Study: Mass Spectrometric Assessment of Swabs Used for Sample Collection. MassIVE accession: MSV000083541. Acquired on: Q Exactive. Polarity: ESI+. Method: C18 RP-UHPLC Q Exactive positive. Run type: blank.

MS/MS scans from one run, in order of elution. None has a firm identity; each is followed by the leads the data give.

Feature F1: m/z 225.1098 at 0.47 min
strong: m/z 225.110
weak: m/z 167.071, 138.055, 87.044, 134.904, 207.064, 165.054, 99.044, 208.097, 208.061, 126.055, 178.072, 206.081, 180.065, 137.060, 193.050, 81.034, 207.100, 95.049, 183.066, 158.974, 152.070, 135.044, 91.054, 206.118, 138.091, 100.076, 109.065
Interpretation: Tentative composition C10H18NaO4+. This ion alone may not settle the call.

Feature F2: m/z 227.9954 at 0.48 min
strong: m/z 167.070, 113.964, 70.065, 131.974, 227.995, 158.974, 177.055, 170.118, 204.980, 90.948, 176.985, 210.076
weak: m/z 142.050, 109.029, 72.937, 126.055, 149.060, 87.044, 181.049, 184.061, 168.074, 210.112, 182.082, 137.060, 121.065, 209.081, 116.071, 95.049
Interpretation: Low-mass fragments fit 109.029 C6H5O2+.

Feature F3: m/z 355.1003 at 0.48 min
strong: m/z 355.100 [precursor], 205.047 [C9H10NaO4+ (loss of C5H10O5)], 266.076 [C11H15NaO6+•]
weak: m/z 222.987, 184.826, 92.937, 224.102, 100.050
Interpretation: C14H20NaO9+; most likely C14H20O9 as [M+Na]+. No structure assigned. This scan alone may not settle the call. Estimated probability 0.85.
Ranked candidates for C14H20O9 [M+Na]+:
  9% Koaburaside, COc1cc(OC2OC(CO)C(O)C(O)C2O)cc(OC)c1O
  5% Leonuriside A, COc1cc(O)cc(OC)c1OC1OC(CO)C(O)C(O)C1O
  86% other

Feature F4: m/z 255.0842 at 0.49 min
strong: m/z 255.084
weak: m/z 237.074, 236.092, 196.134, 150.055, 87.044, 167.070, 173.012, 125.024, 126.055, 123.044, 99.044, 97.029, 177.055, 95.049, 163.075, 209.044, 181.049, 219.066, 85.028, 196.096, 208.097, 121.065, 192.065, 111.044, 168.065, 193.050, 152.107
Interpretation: Tentative composition C10H16NaO6+. This scan alone may not settle the call.

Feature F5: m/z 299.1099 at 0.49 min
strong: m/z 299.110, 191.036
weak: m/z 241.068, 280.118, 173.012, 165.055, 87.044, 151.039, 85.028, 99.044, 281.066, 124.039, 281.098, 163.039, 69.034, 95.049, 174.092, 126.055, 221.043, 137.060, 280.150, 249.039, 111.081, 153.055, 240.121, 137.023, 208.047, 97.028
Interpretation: Tentative composition C12H20NaO7+. This ion alone may not settle the call.

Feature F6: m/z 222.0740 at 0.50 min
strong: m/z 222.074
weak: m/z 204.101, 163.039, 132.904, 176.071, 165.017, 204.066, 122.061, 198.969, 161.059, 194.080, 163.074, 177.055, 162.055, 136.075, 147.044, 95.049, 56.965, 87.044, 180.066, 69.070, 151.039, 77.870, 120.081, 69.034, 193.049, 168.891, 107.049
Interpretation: Tentative composition C9H13NNaO4+. This ion alone may not settle the call.

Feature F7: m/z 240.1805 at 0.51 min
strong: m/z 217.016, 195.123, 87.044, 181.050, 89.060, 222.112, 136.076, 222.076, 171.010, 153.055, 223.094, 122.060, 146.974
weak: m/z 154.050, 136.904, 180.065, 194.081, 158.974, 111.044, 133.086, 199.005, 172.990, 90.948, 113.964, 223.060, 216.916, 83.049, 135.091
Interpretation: The ion is C10H26NO5+. This scan alone may not settle the call.

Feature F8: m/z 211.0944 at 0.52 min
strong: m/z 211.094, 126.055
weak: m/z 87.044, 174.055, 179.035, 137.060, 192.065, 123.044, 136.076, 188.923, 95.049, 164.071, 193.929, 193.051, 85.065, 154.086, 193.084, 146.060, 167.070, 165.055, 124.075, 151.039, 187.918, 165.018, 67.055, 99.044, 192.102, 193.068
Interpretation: Precursor loses H2O to 193.084. Low-mass fragments fit 154.086 C8H12NO2+, 136.076 C8H10NO+, 99.044 C5H7O2+, 87.044 C4H7O2+, 85.065 C5H9O+, 67.055 C5H7+. Often a marker: 136.076 (tyrosine immonium); isomers are possible.

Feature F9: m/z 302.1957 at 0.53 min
strong: m/z 202.108 [C9H16NO4+ (loss of C6H12O)], 302.196 [precursor], 151.039 [C8H7O3+ (loss of C7H21NO2)], 162.076 [C6H12NO4+ (loss of C9H16O)], 145.050 [C6H9O4+ (loss of C9H19NO)], 123.044 [C7H7O2+ (loss of C8H21NO3)]
weak: m/z 147.044 [C9H7O2+ (loss of C6H21NO3)], 139.039 [C7H7O3+ (loss of C8H21NO2)], 203.053, 181.050, 165.055 [C9H9O3+ (loss of C6H19NO2)], 85.028 [C4H5O2+], 203.112, 141.052, 193.049, 85.065 [C5H9O+], 95.049, 84.081, 260.796, 57.070, 137.060, 67.055
Interpretation: Tentative composition C15H28NO5+. Estimated probability 0.56.
Ranked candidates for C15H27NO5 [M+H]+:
  22% CC1(C)CC(O)CC(C)(C)N1CCOC(=O)CCC(=O)O
  8% CC1(C)CC(O)CC(C)(C)N1CCOC(=O)CCOC=O
  70% other

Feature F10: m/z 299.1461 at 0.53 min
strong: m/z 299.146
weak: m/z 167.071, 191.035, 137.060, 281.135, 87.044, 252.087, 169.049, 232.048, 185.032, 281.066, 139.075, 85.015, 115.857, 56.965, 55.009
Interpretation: Tentative composition C13H24NaO6+. May be an in-source fragment.

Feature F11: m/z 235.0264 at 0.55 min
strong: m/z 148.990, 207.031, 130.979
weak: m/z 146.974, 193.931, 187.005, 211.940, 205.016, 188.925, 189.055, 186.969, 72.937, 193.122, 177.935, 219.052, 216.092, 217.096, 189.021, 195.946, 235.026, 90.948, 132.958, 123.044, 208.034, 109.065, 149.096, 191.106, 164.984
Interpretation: Probably not a sample metabolite as such: iron adduct ion, FeC7H15O5+. Estimated probability 0.87.

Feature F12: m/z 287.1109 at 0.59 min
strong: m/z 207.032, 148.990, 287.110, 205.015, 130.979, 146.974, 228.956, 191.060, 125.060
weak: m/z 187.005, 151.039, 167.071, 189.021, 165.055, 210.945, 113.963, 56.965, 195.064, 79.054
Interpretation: Low-mass fragments fit 125.060 C7H9O2+.

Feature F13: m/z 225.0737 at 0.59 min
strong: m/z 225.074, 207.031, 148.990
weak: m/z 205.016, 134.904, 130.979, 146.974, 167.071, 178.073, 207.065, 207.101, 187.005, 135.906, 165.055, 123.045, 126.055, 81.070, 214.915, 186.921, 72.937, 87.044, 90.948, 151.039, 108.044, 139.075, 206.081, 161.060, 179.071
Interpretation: Tentative composition C9H14NaO5+. This ion alone may not settle the call.

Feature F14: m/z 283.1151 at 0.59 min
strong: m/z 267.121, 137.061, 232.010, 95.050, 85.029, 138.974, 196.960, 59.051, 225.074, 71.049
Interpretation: Tentative composition C12H20NaO6+.

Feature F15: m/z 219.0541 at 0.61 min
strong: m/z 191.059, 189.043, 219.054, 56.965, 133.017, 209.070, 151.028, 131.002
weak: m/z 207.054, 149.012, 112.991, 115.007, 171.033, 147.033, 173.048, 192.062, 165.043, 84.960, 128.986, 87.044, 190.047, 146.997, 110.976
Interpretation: Probably not a sample metabolite as such: calcium adduct ion, CaC7H15O5+. Estimated probability 0.96.
